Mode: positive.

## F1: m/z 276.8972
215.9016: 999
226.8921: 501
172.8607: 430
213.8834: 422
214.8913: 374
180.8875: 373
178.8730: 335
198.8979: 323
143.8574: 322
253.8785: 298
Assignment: Likely inorganic or metal-containing ion. Eluted at 12.4 min.

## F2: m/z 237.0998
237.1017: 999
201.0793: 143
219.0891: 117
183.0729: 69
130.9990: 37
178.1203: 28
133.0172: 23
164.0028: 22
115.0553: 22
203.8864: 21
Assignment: Precursor loses H2O to 219.0891, 2 H2O to 201.0793. Formula: undetermined. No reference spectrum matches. Eluted at 5.2 min.

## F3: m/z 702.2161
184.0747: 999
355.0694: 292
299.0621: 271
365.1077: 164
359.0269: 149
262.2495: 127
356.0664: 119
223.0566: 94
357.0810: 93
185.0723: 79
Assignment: Likely siloxane background ion. A better scan would help confirm this. Eluted at 9.5 min.

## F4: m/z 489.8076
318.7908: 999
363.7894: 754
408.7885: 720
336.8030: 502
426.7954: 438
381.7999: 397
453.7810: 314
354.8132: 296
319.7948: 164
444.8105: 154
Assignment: Likely inorganic or metal-containing ion. Eluted at 12.0 min.

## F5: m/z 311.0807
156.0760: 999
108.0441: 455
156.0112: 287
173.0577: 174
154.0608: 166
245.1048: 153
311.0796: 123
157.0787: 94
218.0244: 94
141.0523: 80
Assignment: [M+H]+ of C12H14N4O4S, probably Sulfadimethoxine, COc1cc(NS(=O)(=O)c2ccc(N)cc2)nc(OC)n1. Likely class: Benzene and substituted derivatives. Eluted at 3.9 min.
Ranked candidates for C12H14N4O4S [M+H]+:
  Sulfadimethoxine, COc1cc(NS(=O)(=O)c2ccc(N)cc2)nc(OC)n1, p=0.78
  sulphamoprine, COc1cc(OC)nc(NS(=O)(=O)c2ccc(N)cc2)n1, p=0.09
  Sulfadoxine, COc1ncnc(NS(=O)(=O)c2ccc(N)cc2)c1OC, p=0.05
  none of these, p=0.08
Peak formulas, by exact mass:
  m/z 311.0796 C12H15N4O4S+ (precursor)
  m/z 173.0577 C9H7N3O+•
  m/z 156.0760 C6H10N3O2+ (*Nc1cc(OC)nc(OC)n1)
  m/z 156.0112 C6H6NO2S+ (*S(=O)(=O)c1ccc(N)cc1)
  m/z 154.0608 C6H8N3O2+ (*Nc1cc(OC)nc(OC)n1)
  m/z 108.0441 C6H6NO+

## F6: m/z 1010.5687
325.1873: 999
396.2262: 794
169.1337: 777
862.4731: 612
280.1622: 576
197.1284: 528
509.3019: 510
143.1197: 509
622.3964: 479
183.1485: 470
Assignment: Fragments with one fitting formula: 169.1337 C9H17N2O+. Formula: undetermined. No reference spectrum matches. Eluted at 4.6 min.

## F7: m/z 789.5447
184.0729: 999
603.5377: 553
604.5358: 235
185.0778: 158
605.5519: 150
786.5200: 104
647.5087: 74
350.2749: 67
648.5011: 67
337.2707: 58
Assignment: Tentatively the lipid PS 36:2 (C42H78NO10P, [M+H]+). The selected precursor is its M+1 isotope peak. Eluted at 9.7 min.

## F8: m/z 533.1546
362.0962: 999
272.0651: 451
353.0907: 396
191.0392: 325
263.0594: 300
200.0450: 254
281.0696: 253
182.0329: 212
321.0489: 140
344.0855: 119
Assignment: Precursor loses C6H12O6 to 353.0907. Candidate ion formulas, none certain: C20H29N4O11S+ (score 0.14, explains 100%). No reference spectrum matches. Eluted at 0.4 min.

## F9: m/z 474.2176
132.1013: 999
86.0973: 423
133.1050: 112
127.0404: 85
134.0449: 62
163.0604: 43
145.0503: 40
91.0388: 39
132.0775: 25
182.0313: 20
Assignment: Best ion formula, uncertain: C18H36NO13+. Another ion of the same compound would help confirm this. Eluted at 0.4 min.
Peak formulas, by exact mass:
  m/z 163.0604 C6H11O5+
  m/z 145.0503 C6H9O4+
  m/z 134.0449 C4H8NO4+
  m/z 132.1013 C6H14NO2+
  m/z 86.0973 C5H12N+

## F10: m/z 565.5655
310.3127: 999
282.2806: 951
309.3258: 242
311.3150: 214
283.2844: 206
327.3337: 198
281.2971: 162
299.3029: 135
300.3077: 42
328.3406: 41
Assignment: Ion formula C36H73N2O2+; adduct and structure open. A better scan would help confirm this. Eluted at 9.3 min.

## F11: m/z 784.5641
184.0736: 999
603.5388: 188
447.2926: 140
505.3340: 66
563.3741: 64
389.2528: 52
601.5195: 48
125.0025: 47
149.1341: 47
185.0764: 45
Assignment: Likely arachidonoyl monothiophosphatidylcholine, CCCCCC=CCC=CCC=CCC=CCCCC(=O)SC(COCCCCCCCCCCCCCCCC)COP(=O)(O)OCC[N+](C)(C)C or a close isomer (C44H83NO6PS, [M]+). A better scan would help confirm this. Eluted at 9.6 min.
Ranked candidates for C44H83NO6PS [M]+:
  arachidonoyl monothiophosphatidylcholine, CCCCCC=CCC=CCC=CCC=CCCCC(=O)SC(COCCCCCCCCCCCCCCCC)COP(=O)(O)OCC[N+](C)(C)C, p=0.77
  none of these, p=0.23
Peak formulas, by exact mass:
  m/z 447.2926 C27H43O3S+
  m/z 389.2528 C24H37O2S+
  m/z 184.0736 C5H15NO4P+

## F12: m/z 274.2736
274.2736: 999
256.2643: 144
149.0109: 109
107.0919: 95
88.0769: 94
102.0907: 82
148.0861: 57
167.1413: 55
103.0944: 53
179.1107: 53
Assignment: Ion formula C16H36NO2+; adduct and structure open. Eluted at 5.3 min.

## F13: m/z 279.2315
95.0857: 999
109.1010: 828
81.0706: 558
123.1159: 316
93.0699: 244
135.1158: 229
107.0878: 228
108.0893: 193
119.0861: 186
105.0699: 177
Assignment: Probably FA 18:3, C18H30O2, as [M+H]+. Eluted at 7.7 min.
Peak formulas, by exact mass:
  m/z 135.1158 C10H15+
  m/z 123.1159 C9H15+
  m/z 119.0861 C9H11+
  m/z 109.1010 C8H13+
  m/z 105.0699 C8H9+
  m/z 95.0857 C7H11+
  m/z 93.0699 C7H9+
  m/z 81.0706 C6H9+

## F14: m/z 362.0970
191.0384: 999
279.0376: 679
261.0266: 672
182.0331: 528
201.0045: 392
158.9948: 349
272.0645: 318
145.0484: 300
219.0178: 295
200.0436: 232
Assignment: Precursor loses C6H10O5 to 200.0436, C6H12O6 to 182.0331. Formula: undetermined. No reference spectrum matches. Eluted at 0.4 min.

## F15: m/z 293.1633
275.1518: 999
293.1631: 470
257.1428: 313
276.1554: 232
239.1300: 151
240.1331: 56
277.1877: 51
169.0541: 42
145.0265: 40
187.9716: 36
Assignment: Precursor loses H2O to 275.1518, 2 H2O to 257.1428. Formula: undetermined. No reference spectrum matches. Eluted at 7.0 min.

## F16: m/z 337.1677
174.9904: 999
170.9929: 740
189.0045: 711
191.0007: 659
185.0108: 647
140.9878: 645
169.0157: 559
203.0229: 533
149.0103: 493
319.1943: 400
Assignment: Likely metal adduct ion. A better scan would help confirm this. Eluted at 8.1 min.

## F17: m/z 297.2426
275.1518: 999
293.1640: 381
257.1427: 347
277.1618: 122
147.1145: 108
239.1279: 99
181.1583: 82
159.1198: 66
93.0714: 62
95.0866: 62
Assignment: Ion formula C18H33O3+; adduct and structure open. A better scan would help confirm this. Some main peaks are unassigned, so the spectrum may be mixed. Eluted at 7.0 min.

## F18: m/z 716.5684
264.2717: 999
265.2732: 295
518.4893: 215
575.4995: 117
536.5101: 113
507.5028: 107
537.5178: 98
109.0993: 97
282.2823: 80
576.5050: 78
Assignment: Ion formula C40H78NO9+; adduct and structure open. A better scan would help confirm this. Some main peaks are unassigned, so the spectrum may be mixed. Eluted at 9.8 min.

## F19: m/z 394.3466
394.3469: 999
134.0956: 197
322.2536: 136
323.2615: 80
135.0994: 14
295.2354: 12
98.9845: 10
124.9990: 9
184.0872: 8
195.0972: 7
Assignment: Tentatively DODPA, CC(C)(C)CC(C)(C)c1ccc(Nc2ccc(C(C)(C)CC(C)(C)C)cc2)cc1 (C28H43N, [M+H]+). Eluted at 9.9 min.
Ranked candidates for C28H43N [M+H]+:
  DODPA, CC(C)(C)CC(C)(C)c1ccc(Nc2ccc(C(C)(C)CC(C)(C)C)cc2)cc1, p=0.70
  CCCCCC(C)(C)c1ccc(Nc2ccc(C(C)(C)CCCCC)cc2)cc1, p=0.12
  CCC(C)(C)C(C)(C)c1ccc(Nc2ccc(C(C)(C)C(C)(C)CC)cc2)cc1, p=0.04
  none of these, p=0.14
Peak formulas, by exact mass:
  m/z 394.3469 C28H44N+ (precursor)
  m/z 323.2615 C23H33N+•
  m/z 322.2536 C23H32N+
  m/z 134.0956 C9H12N+

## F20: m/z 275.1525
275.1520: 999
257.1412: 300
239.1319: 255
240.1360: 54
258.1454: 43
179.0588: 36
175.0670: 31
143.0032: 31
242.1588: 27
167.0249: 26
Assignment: Precursor loses H2O to 257.1412, 2 H2O to 239.1319. Formula: undetermined. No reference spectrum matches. Eluted at 7.0 min.

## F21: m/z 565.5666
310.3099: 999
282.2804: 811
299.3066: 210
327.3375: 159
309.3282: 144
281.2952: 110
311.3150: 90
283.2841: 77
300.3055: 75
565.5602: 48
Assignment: Likely N-[2-(hexadecanoylamino)ethyl]octadecanamide, CCCCCCCCCCCCCCCCCC(=O)NCCNC(=O)CCCCCCCCCCCCCCC or a close isomer (C36H72N2O2, [M+H]+). Eluted at 9.2 min.
Ranked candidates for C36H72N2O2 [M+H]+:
  N-[2-(hexadecanoylamino)ethyl]octadecanamide, CCCCCCCCCCCCCCCCCC(=O)NCCNC(=O)CCCCCCCCCCCCCCC, p=0.72
  none of these, p=0.28
Peak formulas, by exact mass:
  m/z 565.5602 C36H73N2O2+ (precursor)
  m/z 327.3375 C20H43N2O+
  m/z 310.3099 C20H40NO+
  m/z 299.3066 C18H39N2O+
  m/z 282.2804 C18H36NO+
  m/z 281.2952 C18H37N2+

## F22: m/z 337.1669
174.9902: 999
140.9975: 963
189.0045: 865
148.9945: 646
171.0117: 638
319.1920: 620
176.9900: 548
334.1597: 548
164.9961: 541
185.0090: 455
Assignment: Likely metal adduct ion. A better scan would help confirm this. Eluted at 8.3 min.

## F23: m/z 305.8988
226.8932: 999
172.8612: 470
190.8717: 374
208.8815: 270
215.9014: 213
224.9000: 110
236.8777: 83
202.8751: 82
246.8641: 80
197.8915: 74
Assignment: Likely inorganic or metal-containing ion. Eluted at 12.3 min.

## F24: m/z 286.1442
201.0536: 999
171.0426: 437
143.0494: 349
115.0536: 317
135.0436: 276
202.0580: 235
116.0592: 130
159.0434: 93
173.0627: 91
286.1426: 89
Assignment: Ion formula C17H20NO3+; adduct and structure open. Likely class: Benzodioxoles. A better scan would help confirm this. Eluted at 5.5 min.
Peak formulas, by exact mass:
  m/z 286.1426 C17H20NO3+ (precursor)
  m/z 201.0536 C12H9O3+
  m/z 159.0434 C10H7O2+
  m/z 143.0494 C10H7O+
  m/z 135.0436 C8H7O2+
  m/z 115.0536 C9H7+

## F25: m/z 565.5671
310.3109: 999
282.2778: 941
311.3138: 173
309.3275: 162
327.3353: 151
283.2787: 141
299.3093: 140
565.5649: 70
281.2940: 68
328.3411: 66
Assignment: Likely N-[2-(hexadecanoylamino)ethyl]octadecanamide, CCCCCCCCCCCCCCCCCC(=O)NCCNC(=O)CCCCCCCCCCCCCCC or a close isomer (C36H72N2O2, [M+H]+). Eluted at 9.3 min.
Ranked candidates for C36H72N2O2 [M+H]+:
  N-[2-(hexadecanoylamino)ethyl]octadecanamide, CCCCCCCCCCCCCCCCCC(=O)NCCNC(=O)CCCCCCCCCCCCCCC, p=0.73
  none of these, p=0.27
Peak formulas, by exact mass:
  m/z 565.5649 C36H73N2O2+ (precursor)
  m/z 327.3353 C20H43N2O+
  m/z 310.3109 C20H40NO+
  m/z 309.3275 C20H41N2+
  m/z 282.2778 C18H36NO+
  m/z 281.2940 C18H37N2+

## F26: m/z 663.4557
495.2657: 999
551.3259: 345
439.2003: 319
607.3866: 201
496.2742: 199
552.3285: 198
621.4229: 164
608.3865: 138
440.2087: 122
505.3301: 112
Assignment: Ion C42H64O4P+, likely [M+H]+ of C42H63O4P; structure open. Likely class: Organic phosphoric acids and derivatives. Eluted at 11.2 min.
Ranked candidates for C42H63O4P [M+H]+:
  Tris(2,4-di-tert-butylphenyl)phosphate, CC(C)(C)c1ccc(OP(=O)(Oc2ccc(C(C)(C)C)cc2C(C)(C)C)Oc2ccc(C(C)(C)C)cc2C(C)(C)C)c(C(C)(C)C)c1, p=0.16
  tris(2,3-ditert-butylphenyl) phosphate, CC(C)(C)c1cccc(OP(=O)(Oc2cccc(C(C)(C)C)c2C(C)(C)C)Oc2cccc(C(C)(C)C)c2C(C)(C)C)c1C(C)(C)C, p=0.04
  none of these, p=0.80
Peak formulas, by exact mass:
  m/z 551.3259 C34H48O4P+
  m/z 496.2742 C30H41O4P+•
  m/z 495.2657 C30H40O4P+
  m/z 440.2087 C26H33O4P+•

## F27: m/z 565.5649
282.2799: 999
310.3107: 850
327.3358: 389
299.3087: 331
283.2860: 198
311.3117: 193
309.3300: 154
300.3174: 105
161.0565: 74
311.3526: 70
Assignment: Likely N-[2-(hexadecanoylamino)ethyl]octadecanamide, CCCCCCCCCCCCCCCCCC(=O)NCCNC(=O)CCCCCCCCCCCCCCC or a close isomer (C36H72N2O2, [M+H]+). Eluted at 9.1 min.
Ranked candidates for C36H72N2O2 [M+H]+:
  N-[2-(hexadecanoylamino)ethyl]octadecanamide, CCCCCCCCCCCCCCCCCC(=O)NCCNC(=O)CCCCCCCCCCCCCCC, p=0.71
  none of these, p=0.29
Peak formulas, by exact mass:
  m/z 327.3358 C20H43N2O+
  m/z 310.3107 C20H40NO+
  m/z 282.2799 C18H36NO+

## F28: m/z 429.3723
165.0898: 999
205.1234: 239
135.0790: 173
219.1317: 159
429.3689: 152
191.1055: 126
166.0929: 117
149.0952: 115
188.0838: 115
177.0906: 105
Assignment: Ion formula C29H49O2+; adduct and structure open. Eluted at 10.1 min.

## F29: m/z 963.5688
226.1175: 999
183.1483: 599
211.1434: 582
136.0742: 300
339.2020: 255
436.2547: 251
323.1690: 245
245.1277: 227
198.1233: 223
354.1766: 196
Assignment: Formula: undetermined. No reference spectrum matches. Eluted at 5.1 min.

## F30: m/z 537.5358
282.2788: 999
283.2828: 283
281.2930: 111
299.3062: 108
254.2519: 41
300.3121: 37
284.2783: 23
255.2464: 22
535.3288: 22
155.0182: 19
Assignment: Tentatively N-[2-(hexadecanoylamino)ethyl]hexadecanamide, CCCCCCCCCCCCCCCC(=O)NCCNC(=O)CCCCCCCCCCCCCCC or a related isomer (C34H68N2O2, [M+H]+). A better scan would help confirm this. Eluted at 11.3 min.
Ranked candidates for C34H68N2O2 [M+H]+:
  N-[2-(hexadecanoylamino)ethyl]hexadecanamide, CCCCCCCCCCCCCCCC(=O)NCCNC(=O)CCCCCCCCCCCCCCC, p=0.70
  none of these, p=0.30
Peak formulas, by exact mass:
  m/z 299.3062 C18H39N2O+
  m/z 282.2788 C18H36NO+

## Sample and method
Species: Homo sapiens
MS platform: maXis
Sample metadata: clinical group: healthy; extract: methanol-water (4:1); method: positive ESI, C18 RP-UPLC, maXis Impact, 10 uL injection; material: breast milk
Tags: breast milk, GNPS, SEED CMI
